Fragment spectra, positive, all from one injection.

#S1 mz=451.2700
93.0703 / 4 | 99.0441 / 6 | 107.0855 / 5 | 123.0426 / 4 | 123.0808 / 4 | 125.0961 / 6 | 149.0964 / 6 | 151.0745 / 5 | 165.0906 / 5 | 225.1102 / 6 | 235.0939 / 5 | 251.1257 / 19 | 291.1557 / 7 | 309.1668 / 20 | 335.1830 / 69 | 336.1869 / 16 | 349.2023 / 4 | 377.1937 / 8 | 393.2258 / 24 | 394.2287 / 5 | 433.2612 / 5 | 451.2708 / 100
Fragments with one fitting formula: 123.0808 C8H11O+, 107.0855 C8H11+, 93.0703 C7H9+. Formula: undetermined. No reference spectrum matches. Elutes at 2.9 min.

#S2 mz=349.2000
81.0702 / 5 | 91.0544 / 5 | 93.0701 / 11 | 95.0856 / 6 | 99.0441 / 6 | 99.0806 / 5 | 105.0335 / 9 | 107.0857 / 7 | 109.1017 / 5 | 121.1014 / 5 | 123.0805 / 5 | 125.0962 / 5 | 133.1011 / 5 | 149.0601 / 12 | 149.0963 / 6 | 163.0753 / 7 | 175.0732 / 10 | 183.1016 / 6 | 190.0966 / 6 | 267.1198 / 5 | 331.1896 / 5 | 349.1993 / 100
Tentative composition C20H29O5+. A better scan would help confirm this. (p = 0.83). Elutes at 2.9 min.
Peak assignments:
349.1993 = C20H29O5+ (precursor)
331.1896 = C20H27O4+
183.1016 = C10H15O3+
163.0753 = C10H11O2+
149.0963 = C10H13O+
149.0601 = C9H9O2+
133.1011 = C10H13+
125.0962 = C8H13O+
123.0805 = C8H11O+
121.1014 = C9H13+
109.1017 = C8H13+
107.0857 = C8H11+
105.0335 = C7H5O+
99.0806 = C6H11O+
99.0441 = C5H7O2+
95.0856 = C7H11+
93.0701 = C7H9+
91.0544 = C7H7+
81.0702 = C6H9+

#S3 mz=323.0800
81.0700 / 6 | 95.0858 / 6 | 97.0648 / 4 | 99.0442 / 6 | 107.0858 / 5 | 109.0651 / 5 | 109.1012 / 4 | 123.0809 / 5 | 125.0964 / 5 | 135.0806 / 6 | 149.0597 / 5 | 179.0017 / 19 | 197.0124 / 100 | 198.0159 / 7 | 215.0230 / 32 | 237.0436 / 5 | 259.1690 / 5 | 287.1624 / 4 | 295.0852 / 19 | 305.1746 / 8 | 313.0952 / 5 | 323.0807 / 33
Reads as metal adduct ion. A better scan would help confirm this. (p = 0.67). Elutes at 2.9 min.

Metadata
Species: Homo sapiens
Instrument: Q Exactive
Sample metadata: extract: ethanol-water (9:1); material: oral cavity swab; method: C18 reverse phase, positive ESI, Q Exactive; time: day 4
